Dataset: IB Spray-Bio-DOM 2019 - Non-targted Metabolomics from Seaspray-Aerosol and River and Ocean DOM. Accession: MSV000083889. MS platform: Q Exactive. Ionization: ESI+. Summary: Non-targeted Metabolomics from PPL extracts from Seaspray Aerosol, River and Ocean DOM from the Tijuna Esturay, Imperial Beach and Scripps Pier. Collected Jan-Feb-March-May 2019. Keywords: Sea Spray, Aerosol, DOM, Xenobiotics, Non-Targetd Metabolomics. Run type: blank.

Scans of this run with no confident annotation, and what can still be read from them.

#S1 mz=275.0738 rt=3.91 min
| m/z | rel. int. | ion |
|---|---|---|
| 275.0738 | 100 | C9H16NaO8+ precursor |
| 245.0634 | 29 | C8H14NaO7+ |
| 228.9612 | 7 |  |
| 215.0526 | 17 | C7H12NaO6+ |
| 210.9508 | 18 |  |
| 185.0424 | 3 | C6H10NaO5+ |
| 165.1360 | 1 |  |
| 150.1216 | 1 |  |
| 129.0534 | 1 |  |
| 103.0390 | 5 | C4H7O3+ |
| 84.9597 | 4 |  |
Which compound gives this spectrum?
Ion formula probably C9H16NaO8+.
Candidates for C9H16O8 [M+Na]+, with the chance of each: acetyloxymethoxymethoxymethoxymethoxymethyl acetate, CC(=O)OCOCOCOCOCOC(C)=O 35%; CC(=O)OCOCOC(CO)CC(=O)OCO 4%; something else 61%

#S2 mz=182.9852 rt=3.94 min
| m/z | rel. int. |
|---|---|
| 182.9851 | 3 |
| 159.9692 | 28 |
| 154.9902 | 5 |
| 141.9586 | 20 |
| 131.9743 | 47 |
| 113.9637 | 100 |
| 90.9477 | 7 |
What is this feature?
Reads as inorganic or metal-containing ion.

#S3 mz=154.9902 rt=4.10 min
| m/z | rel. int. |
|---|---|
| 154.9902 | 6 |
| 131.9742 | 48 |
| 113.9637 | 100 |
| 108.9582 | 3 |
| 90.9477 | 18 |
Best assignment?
Reads as inorganic or metal-containing ion.

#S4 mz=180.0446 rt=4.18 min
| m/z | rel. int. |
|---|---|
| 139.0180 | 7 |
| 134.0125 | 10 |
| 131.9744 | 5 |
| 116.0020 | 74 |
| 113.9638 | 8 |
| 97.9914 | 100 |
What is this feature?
Likely calcium adduct ion: CaC6H10N3O+.

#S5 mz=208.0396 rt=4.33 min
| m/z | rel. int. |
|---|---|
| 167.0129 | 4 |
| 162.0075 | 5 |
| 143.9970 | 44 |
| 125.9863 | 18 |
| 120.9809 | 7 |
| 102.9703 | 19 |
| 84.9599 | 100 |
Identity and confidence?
Likely calcium adduct ion: CaC7H10N3O2+.

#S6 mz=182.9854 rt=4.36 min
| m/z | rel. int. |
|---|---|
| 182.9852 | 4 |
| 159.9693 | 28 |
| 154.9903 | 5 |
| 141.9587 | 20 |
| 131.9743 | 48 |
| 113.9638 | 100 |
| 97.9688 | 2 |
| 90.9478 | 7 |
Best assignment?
Reads as inorganic or metal-containing ion.

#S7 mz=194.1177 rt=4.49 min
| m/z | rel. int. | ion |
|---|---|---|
| 194.1177 | 100 | C11H16NO2+ precursor |
| 170.9733 | 2 |  |
| 135.0441 | 48 | C8H7O2+ |
| 129.9791 | 5 |  |
| 111.9684 | 11 |  |
| 107.0492 | 4 | C7H7O+ |
What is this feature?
The ion is C11H16NO2+. A better scan would help confirm this.
Candidates for C11H16NO2 [M]+, with the chance of each: (4-carboxyphenyl)methyl-trimethylazanium, C[N+](C)(C)Cc1ccc(C(=O)O)cc1 33%; something else 67%

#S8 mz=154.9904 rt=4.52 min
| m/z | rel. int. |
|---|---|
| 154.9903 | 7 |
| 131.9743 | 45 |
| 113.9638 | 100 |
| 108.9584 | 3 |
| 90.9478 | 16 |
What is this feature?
Reads as inorganic or metal-containing ion.

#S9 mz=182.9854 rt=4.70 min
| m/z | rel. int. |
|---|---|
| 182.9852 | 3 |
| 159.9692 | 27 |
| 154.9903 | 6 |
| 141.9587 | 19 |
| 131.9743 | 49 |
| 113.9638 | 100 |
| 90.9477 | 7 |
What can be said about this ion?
Reads as inorganic or metal-containing ion.

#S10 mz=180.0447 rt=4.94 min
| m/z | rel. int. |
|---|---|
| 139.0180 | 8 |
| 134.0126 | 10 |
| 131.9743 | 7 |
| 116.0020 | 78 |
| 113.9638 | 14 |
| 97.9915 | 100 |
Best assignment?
Likely calcium adduct ion: CaC6H10N3O+.

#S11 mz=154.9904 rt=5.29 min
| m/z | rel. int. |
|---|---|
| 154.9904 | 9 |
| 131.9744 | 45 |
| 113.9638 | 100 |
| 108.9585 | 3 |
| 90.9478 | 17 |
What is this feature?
Reads as inorganic or metal-containing ion.

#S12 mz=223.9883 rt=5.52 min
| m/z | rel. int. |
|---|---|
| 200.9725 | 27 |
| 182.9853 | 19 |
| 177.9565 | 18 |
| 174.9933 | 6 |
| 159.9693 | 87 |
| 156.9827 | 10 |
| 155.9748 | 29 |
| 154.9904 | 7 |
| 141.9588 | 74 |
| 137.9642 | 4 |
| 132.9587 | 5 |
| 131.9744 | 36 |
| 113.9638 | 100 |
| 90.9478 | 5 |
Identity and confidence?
Reads as inorganic or metal-containing ion.

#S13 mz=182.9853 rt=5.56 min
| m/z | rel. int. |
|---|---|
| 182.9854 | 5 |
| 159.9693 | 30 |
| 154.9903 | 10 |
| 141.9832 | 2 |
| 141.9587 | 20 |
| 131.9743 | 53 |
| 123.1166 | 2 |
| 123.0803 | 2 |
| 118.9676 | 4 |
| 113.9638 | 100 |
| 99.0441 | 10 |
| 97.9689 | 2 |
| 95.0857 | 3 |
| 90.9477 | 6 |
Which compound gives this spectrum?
Reads as inorganic or metal-containing ion.

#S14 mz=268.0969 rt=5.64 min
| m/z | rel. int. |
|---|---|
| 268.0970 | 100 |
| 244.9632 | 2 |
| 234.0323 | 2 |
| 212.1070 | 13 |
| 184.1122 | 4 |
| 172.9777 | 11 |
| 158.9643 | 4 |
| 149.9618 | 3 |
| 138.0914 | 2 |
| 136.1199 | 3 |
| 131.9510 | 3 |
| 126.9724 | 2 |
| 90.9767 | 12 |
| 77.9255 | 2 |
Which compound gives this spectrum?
The ion is C16H14NO3+. A better scan would help confirm this.

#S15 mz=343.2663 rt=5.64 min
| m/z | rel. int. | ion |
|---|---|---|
| 343.2678 | 17 | C20H39O2S+ precursor |
| 325.2560 | 85 | C20H37OS+ |
| 287.2039 | 11 | C16H31O2S+ |
| 259.1722 | 6 | C14H27O2S+ |
| 123.1168 | 7 | C9H15+ |
| 118.0320 | 10 |  |
| 113.0264 | 5 |  |
| 109.1013 | 10 | C8H13+ |
| 97.1015 | 7 | C7H13+ |
| 95.0857 | 22 | C7H11+ |
| 95.0160 | 100 | C2H7O2S+ |
| 83.0856 | 8 | C6H11+ |
| 81.0700 | 19 | C6H9+ |
| 77.0056 | 20 | C2H5OS+ |
What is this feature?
Ion C20H39O2S+, likely [M+H]+ of C20H38O2S; structure open.
Candidates for C20H38O2S [M+H]+, with the chance of each: CCCCCC=CCC=CCCCCCCCCS(=O)CCO (in silico) 18%; something else 82%

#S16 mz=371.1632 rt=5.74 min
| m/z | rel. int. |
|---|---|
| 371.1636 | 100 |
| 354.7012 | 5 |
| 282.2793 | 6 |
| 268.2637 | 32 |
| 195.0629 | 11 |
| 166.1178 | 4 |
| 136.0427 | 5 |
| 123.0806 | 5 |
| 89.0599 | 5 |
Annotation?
No annotation.

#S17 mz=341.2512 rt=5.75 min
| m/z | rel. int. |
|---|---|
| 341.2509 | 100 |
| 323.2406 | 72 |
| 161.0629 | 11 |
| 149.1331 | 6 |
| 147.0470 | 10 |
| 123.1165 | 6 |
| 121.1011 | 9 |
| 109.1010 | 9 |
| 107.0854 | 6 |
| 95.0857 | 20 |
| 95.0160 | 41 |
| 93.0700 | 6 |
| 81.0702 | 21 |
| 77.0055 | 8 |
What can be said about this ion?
Losses from the precursor: H2O to 323.2406. Tentative formulas, best first: C20H37O2S+, score 0.62. If C20H37O2S+: main product ions: 323.2406 C20H35OS+, 161.0629 C7H13O2S+, 149.1331 C11H17+, 147.0470 C6H11O2S+, 123.1165 C9H15+, 121.1011 C9H13+, 109.1010 C8H13+, 107.0854 C8H11+, 95.0857 C7H11+, 95.0160 C2H7O2S+, 93.0700 C7H9+, 81.0702 C6H9+, 77.0055 C2H5OS+.

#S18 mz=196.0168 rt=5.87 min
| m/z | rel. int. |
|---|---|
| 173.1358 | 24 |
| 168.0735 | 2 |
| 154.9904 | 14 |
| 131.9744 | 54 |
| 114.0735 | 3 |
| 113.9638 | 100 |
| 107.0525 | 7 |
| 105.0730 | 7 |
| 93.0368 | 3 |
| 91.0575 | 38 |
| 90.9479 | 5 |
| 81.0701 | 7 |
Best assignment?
Reads as inorganic or metal-containing ion. A better scan would help confirm this.

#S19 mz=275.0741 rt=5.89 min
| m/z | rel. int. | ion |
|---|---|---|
| 275.0741 | 100 | C9H16NaO8+ precursor |
| 257.2685 | 1 |  |
| 257.0980 | 1 |  |
| 245.0635 | 29 | C8H14NaO7+ |
| 219.1021 | 1 |  |
| 215.0527 | 17 | C7H12NaO6+ |
| 185.0427 | 5 | C6H10NaO5+ |
| 173.1777 | 1 |  |
| 107.9669 | 1 |  |
| 103.0390 | 5 | C4H7O3+ |
| 88.0758 | 1 |  |
| 80.9480 | 1 |  |
Which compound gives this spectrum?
Ion formula probably C9H16NaO8+.
Candidates for C9H16O8 [M+Na]+, with the chance of each: acetyloxymethoxymethoxymethoxymethoxymethyl acetate, CC(=O)OCOCOCOCOCOC(C)=O 28%; something else 72%

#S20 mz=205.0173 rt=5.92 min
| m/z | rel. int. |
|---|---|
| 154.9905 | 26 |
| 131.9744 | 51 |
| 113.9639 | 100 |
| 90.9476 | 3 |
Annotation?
Reads as inorganic or metal-containing ion.

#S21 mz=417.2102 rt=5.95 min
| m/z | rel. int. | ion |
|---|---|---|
| 417.2101 | 100 | C18H34NaO9+ precursor |
| 387.1992 | 28 | C17H32NaO8+ |
| 357.1893 | 12 | C16H30NaO7+ |
| 327.1783 | 37 | C15H28NaO6+ |
| 297.1673 | 3 | C14H26NaO5+ |
| 245.0637 | 3 | C8H14NaO7+ |
| 215.0533 | 4 | C7H12NaO6+ |
| 185.1544 | 4 | C11H21O2+ |
| 185.0419 | 2 | C6H10NaO5+ |
| 155.1430 | 2 | C10H19O+ |
| 123.1171 | 2 | C9H15+ |
| 103.0389 | 2 | C4H7O3+ |
| 89.0597 | 2 | C4H9O2+ |
| 83.0856 | 3 | C6H11+ |
Annotation?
Ion C18H34NaO9+, likely [M+Na]+ of C18H34O9; structure open. Another ion of the same compound would help confirm this.

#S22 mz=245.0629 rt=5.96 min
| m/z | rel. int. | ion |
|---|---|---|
| 245.0635 | 100 | C8H14NaO7+ precursor |
| 227.1805 | 3 |  |
| 215.0530 | 14 | C7H12NaO6+ |
| 185.1535 | 2 |  |
| 185.0419 | 5 | C6H10NaO5+ |
| 180.9559 | 6 |  |
| 155.1435 | 2 |  |
| 133.1139 | 2 |  |
| 121.1023 | 2 |  |
| 113.0959 | 2 |  |
| 103.0392 | 3 | C4H7O3+ |
| 83.0857 | 2 | C6H11+ |
| 81.8791 | 2 |  |
| 81.0701 | 3 | C6H9+ |
Identity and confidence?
Ion formula probably C8H14NaO7+. A better scan would help confirm this.

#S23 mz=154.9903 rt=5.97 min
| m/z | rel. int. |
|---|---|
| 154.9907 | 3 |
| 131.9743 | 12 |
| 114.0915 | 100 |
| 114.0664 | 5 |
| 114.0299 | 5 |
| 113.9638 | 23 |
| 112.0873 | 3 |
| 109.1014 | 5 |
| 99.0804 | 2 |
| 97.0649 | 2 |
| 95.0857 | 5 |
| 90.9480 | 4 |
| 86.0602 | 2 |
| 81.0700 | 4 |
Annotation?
Likely iron adduct ion: FeC4H7N2O+. A better scan would help confirm this.

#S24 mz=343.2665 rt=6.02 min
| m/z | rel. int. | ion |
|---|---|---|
| 325.2561 | 22 | C20H37OS+ |
| 301.2198 | 25 | C17H33O2S+ |
| 283.1525 | 11 |  |
| 163.0756 | 67 |  |
| 161.0628 | 17 | C7H13O2S+ |
| 123.1167 | 16 | C9H15+ |
| 109.1014 | 41 | C8H13+ |
| 105.0336 | 46 |  |
| 97.1013 | 21 | C7H13+ |
| 95.0857 | 84 | C7H11+ |
| 95.0160 | 68 | C2H7O2S+ |
| 83.0857 | 24 | C6H11+ |
| 81.0702 | 100 | C6H9+ |
| 77.0056 | 14 | C2H5OS+ |
Best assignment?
Ion C20H39O2S+, likely [M+H]+ of C20H38O2S; structure open. A better scan would help confirm this.

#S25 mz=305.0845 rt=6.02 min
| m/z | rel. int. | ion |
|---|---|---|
| 305.0847 | 100 | C10H18NaO9+ precursor |
| 287.1115 | 2 |  |
| 275.0740 | 32 | C9H16NaO8+ |
| 246.1852 | 3 |  |
| 245.0635 | 29 | C8H14NaO7+ |
| 220.1704 | 1 |  |
| 215.0529 | 17 | C7H12NaO6+ |
| 206.1248 | 1 |  |
| 185.0419 | 4 | C6H10NaO5+ |
| 129.9878 | 1 |  |
| 119.0862 | 1 |  |
| 103.0391 | 12 | C4H7O3+ |
| 90.9767 | 1 |  |
| 85.1014 | 1 |  |
What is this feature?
Ion formula probably C10H18NaO9+.

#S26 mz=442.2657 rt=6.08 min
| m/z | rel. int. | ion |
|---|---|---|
| 233.1759 | 3 |  |
| 215.1648 | 16 | C12H23O3+ |
| 203.1644 | 15 | C11H23O3+ |
| 185.1538 | 100 | C11H21O2+ |
| 183.1382 | 4 | C11H19O2+ |
| 173.1538 | 18 | C10H21O2+ |
| 155.1431 | 74 | C10H19O+ |
| 125.1329 | 3 |  |
| 123.1168 | 21 | C9H15+ |
| 113.0961 | 4 |  |
| 103.0391 | 69 | C4H7O3+ |
| 99.0803 | 8 | C6H11O+ |
| 83.0857 | 11 | C6H11+ |
| 81.0702 | 6 | C6H9+ |
Which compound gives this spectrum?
Ion C19H40NO10+, likely [M+NH4]+ of C19H36O10; structure open.

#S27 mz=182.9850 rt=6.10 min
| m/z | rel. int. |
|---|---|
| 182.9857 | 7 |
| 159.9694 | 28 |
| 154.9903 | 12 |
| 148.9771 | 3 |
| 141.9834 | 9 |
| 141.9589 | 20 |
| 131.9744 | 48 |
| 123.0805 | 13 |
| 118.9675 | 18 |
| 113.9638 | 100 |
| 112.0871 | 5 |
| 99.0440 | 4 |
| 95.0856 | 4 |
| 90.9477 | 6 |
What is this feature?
Reads as inorganic or metal-containing ion. A better scan would help confirm this.

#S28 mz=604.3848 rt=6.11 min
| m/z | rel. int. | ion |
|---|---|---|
| 475.2327 | 3 |  |
| 263.1644 | 71 | C16H23O3+ |
| 219.1382 | 8 | C14H19O2+ |
| 207.1018 | 63 | C12H15O3+ |
| 177.1275 | 100 | C12H17O+ |
| 163.0754 | 12 | C10H11O2+ |
| 121.0648 | 16 | C8H9O+ |
| 87.0442 | 34 | C4H7O2+ |
Identity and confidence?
[M+NH4]+ of C34H50O8, probably Cc1cc(CCC(=O)OCCOCCOCCOC(=O)CCc2cc(C)c(O)c(C(C)(C)C)c2)cc(C(C)(C)C)c1O. Class: Benzene and substituted derivatives.
Candidates for C34H50O8 [M+NH4]+, with the chance of each: Cc1cc(CCC(=O)OCCOCCOCCOC(=O)CCc2cc(C)c(O)c(C(C)(C)C)c2)cc(C(C)(C)C)c1O 85%; something else 15%

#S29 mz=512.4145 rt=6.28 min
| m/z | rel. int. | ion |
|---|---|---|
| 495.3900 | 15 | C26H55O8+ |
| 327.2014 | 13 | C14H31O8+ |
| 257.2483 | 10 | C16H33O2+ |
| 221.1390 | 4 | C10H21O5+ |
| 177.1118 | 16 | C8H17O4+ |
| 169.1952 | 4 | C12H25+ |
| 162.9845 | 3 |  |
| 133.0862 | 64 | C6H13O3+ |
| 117.0909 | 5 | C6H13O2+ |
| 111.1169 | 5 | C8H15+ |
| 89.0598 | 100 | C4H9O2+ |
| 85.1014 | 18 | C6H13+ |
Annotation?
[M+NH4]+ of C26H54O8; probably Dodecylheptaglycol, CCCCCCCCCCCCOCCOCCOCCOCCOCCOCCOCCO or a near isomer. Class: Organooxygen compounds.
Candidates for C26H54O8 [M+NH4]+, with the chance of each: Dodecylheptaglycol, CCCCCCCCCCCCOCCOCCOCCOCCOCCOCCOCCO 70%; something else 30%
